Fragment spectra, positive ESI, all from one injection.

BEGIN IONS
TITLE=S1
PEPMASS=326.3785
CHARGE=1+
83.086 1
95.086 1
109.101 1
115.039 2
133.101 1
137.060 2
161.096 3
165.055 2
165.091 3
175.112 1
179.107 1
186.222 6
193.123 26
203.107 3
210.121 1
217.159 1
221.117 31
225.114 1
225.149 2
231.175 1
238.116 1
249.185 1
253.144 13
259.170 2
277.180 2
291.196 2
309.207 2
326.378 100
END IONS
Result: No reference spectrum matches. Formula: undetermined. Fragments with one fitting formula: 115.039 C5H7O3+. Observed at 623 s.

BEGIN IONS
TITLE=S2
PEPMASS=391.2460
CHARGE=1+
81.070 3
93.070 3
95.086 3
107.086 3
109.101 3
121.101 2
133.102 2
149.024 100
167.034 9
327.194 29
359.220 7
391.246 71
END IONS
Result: Main product ions: 359.220 C20H32NaO4+, 167.034 C8H7O4+, 149.024 C8H5O3+. Best ion formula, uncertain: C21H36NaO5+. Observed at 624 s.

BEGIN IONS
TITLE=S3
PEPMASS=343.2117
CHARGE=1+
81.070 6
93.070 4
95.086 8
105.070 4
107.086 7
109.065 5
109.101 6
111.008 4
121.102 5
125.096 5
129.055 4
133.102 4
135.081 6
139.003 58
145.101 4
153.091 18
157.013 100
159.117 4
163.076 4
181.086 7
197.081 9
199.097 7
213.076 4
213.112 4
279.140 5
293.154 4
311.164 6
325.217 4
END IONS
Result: Fragments: 199.097 C10H15O4+, 197.081 C10H13O4+, 181.086 C10H13O3+, 157.013 C6H5O5+, 153.091 C9H13O2+, 95.086 C7H11+. Likely formula C18H30O6 ([M+H]+, ion C18H31O6+). Observed at 637 s.

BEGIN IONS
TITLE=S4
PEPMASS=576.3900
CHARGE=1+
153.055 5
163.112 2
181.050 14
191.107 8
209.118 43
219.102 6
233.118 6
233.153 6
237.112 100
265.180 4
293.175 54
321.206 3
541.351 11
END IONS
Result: Fragments: 293.175 C17H25O4+, 237.112 C13H17O4+, 209.118 C12H17O3+. Likely formula C33H50O7 ([M+NH4]+, ion C33H54NO7+). Observed at 663 s.

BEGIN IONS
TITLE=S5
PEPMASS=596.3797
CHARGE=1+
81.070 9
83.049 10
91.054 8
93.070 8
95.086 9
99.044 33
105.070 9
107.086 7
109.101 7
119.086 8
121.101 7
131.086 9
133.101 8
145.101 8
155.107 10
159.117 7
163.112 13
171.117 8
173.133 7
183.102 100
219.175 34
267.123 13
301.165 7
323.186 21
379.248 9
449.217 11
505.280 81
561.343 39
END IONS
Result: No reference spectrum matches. Candidate ion formulas, none certain: C32H54NO9+, score 0.62. Top candidate: [M+NH4]+ of C32H50O9. Assuming C32H54NO9+: assigned ions: 561.343 C32H49O8+, 219.175 C15H23O+, 183.102 C10H15O3+. Precursor loses H2O + NH3 to 561.343. Observed at 613 s.

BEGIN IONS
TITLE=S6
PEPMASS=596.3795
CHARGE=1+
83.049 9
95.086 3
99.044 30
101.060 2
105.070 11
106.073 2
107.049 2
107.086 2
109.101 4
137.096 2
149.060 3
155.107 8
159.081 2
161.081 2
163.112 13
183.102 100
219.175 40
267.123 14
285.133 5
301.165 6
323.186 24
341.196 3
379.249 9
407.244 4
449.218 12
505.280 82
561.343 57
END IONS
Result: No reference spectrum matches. Formula: undetermined. Precursor loses H2O + NH3 to 561.343. Fragments with one fitting formula: 163.112 C11H15O+, 155.107 C9H15O2+, 105.070 C8H9+, 99.044 C5H7O2+, 83.049 C5H7O+. Observed at 635 s.

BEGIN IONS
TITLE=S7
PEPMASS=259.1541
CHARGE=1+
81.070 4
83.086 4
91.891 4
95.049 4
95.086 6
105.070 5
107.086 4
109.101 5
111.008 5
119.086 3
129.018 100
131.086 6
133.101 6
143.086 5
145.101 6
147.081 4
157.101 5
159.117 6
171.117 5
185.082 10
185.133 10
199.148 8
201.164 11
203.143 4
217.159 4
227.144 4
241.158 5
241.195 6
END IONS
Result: Main product ions: 185.082 C9H13O4+, 159.117 C12H15+, 129.018 C5H5O4+. Likely formula C13H22O5 ([M+H]+, ion C13H23O5+). Observed at 629 s.
Structure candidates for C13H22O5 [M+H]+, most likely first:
- dibutyl 2-acetylpropanedioate, CCCCOC(=O)C(C(C)=O)C(=O)OCCCC: 0.12
- dibutyl 3-oxopentanedioate, CCCCOC(=O)CC(=O)CC(=O)OCCCC: 0.04
- not listed: 0.84

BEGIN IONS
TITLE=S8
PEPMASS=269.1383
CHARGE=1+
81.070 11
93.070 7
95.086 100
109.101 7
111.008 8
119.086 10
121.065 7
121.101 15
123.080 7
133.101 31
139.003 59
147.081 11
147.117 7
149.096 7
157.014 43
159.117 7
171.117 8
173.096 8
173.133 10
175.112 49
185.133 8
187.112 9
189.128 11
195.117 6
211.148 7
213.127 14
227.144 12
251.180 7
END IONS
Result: Peaks explained: 175.112 C12H15O+, 157.014 C6H5O5+, 121.101 C9H13+, 95.086 C7H11+. Best ion formula, uncertain: C14H21O5+. Observed at 644 s.

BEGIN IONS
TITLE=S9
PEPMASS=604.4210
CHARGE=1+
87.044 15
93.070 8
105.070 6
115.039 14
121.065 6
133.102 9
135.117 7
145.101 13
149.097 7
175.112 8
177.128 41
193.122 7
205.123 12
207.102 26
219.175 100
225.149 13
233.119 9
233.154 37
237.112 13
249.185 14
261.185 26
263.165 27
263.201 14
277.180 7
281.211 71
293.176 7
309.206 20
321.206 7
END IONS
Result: Fragment formulas: 281.211 C17H29O3+, 263.165 C16H23O3+, 233.154 C15H21O2+, 219.175 C15H23O+, 207.102 C12H15O3+, 177.128 C12H17O+. Likely formula C35H54O7 ([M+NH4]+, ion C35H58NO7+). Observed at 661 s.

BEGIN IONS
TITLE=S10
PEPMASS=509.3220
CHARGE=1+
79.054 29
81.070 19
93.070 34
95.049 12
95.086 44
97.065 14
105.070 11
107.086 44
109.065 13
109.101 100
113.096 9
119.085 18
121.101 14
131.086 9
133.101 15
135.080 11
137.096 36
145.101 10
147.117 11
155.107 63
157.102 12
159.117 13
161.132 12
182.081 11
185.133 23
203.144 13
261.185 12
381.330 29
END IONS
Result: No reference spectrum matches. Candidate ion formulas, none certain: C27H45N2O7+, score 0.47. Fragments with one fitting formula: 155.107 C9H15O2+, 137.096 C9H13O+, 109.101 C8H13+, 107.086 C8H11+, 95.086 C7H11+. Observed at 609 s.

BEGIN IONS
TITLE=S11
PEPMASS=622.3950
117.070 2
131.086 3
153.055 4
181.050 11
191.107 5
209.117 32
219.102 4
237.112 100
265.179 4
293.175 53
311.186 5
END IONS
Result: Fragments: 293.175 C17H25O4+, 237.112 C13H17O4+, 209.117 C12H17O3+. Best ion formula, uncertain: C34H56NO9+. Observed at 627 s.

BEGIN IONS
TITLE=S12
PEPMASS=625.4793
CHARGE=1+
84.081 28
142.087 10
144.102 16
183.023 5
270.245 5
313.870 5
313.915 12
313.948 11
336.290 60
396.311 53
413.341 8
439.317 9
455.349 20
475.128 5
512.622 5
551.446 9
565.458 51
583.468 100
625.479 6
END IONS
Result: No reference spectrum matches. Candidate ion formulas, none certain: C35H65N2O7+, score 0.77. Assuming C35H65N2O7+: fragment formulas: 583.468 C33H63N2O6+, 565.458 C33H61N2O5+, 396.311 C23H42NO4+, 336.290 C21H38NO2+. Precursor loses C2H4O2 to 565.458. Observed at 665 s.

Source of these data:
Source given for the study: Ocean Environmental Samples
Mass spectrometer: Q Exactive
Sample: method: Q Exactive LC-MS
Data set: 220420 PlumesBlooms EnvMetabOrbi
